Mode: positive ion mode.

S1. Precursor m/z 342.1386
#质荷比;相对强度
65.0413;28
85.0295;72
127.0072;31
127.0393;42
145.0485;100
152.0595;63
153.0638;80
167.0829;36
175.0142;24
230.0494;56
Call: Ion formula C12H24NO10+; adduct and structure open. Eluted at 1.0 min.

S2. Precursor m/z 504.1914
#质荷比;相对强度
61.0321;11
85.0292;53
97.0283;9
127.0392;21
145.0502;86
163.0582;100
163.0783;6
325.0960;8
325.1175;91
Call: Ion formula C18H34NO15+; adduct and structure open. Eluted at 1.1 min.
Assigned peaks: m/z 85.0292 C4H5O2+ | m/z 97.0283 C5H5O2+ | m/z 127.0392 C6H7O3+ | m/z 145.0502 C6H9O4+ | m/z 325.1175 C15H19NO7+•

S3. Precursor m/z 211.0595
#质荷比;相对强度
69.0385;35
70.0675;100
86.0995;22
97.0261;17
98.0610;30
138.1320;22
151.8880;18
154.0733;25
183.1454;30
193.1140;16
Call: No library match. No confident formula. Eluted at 1.1 min.

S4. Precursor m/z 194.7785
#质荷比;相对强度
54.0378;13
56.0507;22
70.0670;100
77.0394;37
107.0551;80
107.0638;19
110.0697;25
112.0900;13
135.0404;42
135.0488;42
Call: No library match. No confident formula. Eluted at 1.1 min.

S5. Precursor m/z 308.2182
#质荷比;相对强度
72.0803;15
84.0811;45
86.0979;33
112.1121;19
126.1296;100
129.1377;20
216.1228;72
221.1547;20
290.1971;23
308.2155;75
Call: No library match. No confident formula. Small ions: 112.1121 C7H14N+, 84.0811 C5H10N+, 72.0803 C4H10N+. Possible markers: 84.0811 (lysine or pipecolate immonium). Eluted at 1.1 min.

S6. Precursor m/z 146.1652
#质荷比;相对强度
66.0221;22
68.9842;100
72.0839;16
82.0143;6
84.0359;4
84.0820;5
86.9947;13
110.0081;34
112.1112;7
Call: Ion formula C7H20N3+; adduct and structure open. Some main peaks are unassigned, so the spectrum may be mixed. Eluted at 1.2 min.

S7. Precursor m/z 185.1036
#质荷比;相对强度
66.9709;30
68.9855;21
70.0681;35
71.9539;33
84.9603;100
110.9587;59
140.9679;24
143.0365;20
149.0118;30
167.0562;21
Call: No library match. No confident formula. Eluted at 1.2 min.

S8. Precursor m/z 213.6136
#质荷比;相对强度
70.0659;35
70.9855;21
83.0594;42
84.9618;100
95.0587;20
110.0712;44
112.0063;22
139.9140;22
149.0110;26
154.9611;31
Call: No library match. No confident formula. Eluted at 1.2 min.

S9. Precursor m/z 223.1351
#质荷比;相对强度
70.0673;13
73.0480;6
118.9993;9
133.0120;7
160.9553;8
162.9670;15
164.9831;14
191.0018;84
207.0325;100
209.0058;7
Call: Likely siloxane background ion. Eluted at 1.2 min.

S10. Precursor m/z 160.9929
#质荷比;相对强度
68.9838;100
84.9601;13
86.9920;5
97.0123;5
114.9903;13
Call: Likely inorganic or metal-containing ion. Eluted at 1.2 min.

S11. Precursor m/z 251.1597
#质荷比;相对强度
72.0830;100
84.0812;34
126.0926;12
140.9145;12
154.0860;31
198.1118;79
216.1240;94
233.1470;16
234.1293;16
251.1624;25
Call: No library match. No confident formula. Precursor loses H2O + NH3 to 216.1240. Small ions: 84.0812 C5H10N+. Possible markers: 84.0812 (lysine or pipecolate immonium). Eluted at 1.2 min.

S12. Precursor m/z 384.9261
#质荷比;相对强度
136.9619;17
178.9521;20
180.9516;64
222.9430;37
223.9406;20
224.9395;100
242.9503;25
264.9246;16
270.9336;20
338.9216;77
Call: Likely inorganic or metal-containing ion. Eluted at 1.2 min.

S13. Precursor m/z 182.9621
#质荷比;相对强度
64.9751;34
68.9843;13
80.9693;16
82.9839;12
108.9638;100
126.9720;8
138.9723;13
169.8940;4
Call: Likely inorganic or metal-containing ion. Eluted at 1.2 min.

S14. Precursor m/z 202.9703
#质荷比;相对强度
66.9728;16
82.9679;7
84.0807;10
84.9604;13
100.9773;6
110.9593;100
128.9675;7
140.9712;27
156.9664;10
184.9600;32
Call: Likely inorganic or metal-containing ion. Eluted at 1.2 min.

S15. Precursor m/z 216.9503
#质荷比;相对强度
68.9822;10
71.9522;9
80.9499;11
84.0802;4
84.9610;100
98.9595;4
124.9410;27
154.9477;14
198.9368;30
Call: Likely inorganic or metal-containing ion. Eluted at 1.2 min.

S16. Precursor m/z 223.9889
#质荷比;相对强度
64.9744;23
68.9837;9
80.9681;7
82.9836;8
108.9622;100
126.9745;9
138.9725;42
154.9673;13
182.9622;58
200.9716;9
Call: Likely inorganic or metal-containing ion. Eluted at 1.2 min.

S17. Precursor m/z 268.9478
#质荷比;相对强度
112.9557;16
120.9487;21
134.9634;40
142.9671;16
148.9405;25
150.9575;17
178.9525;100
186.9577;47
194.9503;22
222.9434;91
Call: Likely inorganic or metal-containing ion. Eluted at 1.2 min.

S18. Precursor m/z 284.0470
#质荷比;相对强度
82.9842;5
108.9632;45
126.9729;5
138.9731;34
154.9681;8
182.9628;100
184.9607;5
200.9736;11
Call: Likely inorganic or metal-containing ion. Eluted at 1.2 min.

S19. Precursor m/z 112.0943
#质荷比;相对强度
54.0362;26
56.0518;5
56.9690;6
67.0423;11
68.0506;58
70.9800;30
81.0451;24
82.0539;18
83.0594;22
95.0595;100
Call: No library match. No confident formula. Eluted at 1.2 min.

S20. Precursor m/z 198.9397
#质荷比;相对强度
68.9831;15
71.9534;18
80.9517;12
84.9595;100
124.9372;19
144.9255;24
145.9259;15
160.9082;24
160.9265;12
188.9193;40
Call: Likely inorganic or metal-containing ion. This scan alone may not settle the call. Eluted at 1.2 min.

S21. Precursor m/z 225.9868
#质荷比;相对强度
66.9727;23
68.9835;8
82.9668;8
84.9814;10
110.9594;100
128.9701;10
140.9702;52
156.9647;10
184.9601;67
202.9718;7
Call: Likely inorganic or metal-containing ion. Eluted at 1.2 min.

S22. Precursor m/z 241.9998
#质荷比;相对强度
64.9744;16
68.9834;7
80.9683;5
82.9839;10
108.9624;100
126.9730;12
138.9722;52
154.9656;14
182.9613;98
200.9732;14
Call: Likely inorganic or metal-containing ion. Eluted at 1.2 min.

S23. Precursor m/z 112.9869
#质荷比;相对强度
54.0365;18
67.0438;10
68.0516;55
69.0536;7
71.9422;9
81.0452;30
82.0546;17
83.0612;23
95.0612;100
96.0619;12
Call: Best ion formula, uncertain: C4HO4+. Some main peaks are unassigned, so the spectrum may be mixed. Eluted at 1.2 min.

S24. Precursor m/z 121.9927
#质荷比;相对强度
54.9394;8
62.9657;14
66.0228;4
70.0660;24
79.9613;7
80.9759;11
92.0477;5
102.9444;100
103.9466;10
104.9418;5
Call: Likely inorganic or metal-containing ion. This scan alone may not settle the call. Eluted at 1.2 min.

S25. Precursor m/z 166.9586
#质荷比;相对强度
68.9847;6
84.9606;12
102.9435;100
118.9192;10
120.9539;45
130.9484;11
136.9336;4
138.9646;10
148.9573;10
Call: Likely inorganic or metal-containing ion. Eluted at 1.2 min.

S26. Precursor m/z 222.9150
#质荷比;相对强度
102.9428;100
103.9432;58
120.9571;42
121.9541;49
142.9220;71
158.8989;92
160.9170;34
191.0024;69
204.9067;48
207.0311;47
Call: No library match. No confident formula. Precursor loses CH2O2 + H2O to 158.8989. Eluted at 1.2 min.

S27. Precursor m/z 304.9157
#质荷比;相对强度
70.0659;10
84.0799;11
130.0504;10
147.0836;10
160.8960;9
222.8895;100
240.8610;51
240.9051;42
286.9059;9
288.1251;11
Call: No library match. No confident formula. Small ions: 84.0799 C5H10N+, 70.0659 C4H8N+. Eluted at 1.2 min.

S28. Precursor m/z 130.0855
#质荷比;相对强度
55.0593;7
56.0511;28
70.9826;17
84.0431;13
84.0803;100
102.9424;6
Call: Ion formula C6H12NO2+; adduct and structure open. This scan alone may not settle the call. Eluted at 1.3 min.
Assigned peaks: m/z 84.0803 C5H10N+ loss of CH2O2

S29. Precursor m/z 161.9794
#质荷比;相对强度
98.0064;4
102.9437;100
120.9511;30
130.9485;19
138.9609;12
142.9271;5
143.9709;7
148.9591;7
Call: Likely inorganic or metal-containing ion. Eluted at 1.3 min.

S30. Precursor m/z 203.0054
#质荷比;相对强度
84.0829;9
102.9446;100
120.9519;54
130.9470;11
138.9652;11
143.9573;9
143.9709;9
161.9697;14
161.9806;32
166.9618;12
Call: Likely inorganic or metal-containing ion. Eluted at 1.3 min.

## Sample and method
Source given for the study: vinegar
MS platform: Agilent 5977B,  TripleTOF5600
Material: commercial vinegar
Data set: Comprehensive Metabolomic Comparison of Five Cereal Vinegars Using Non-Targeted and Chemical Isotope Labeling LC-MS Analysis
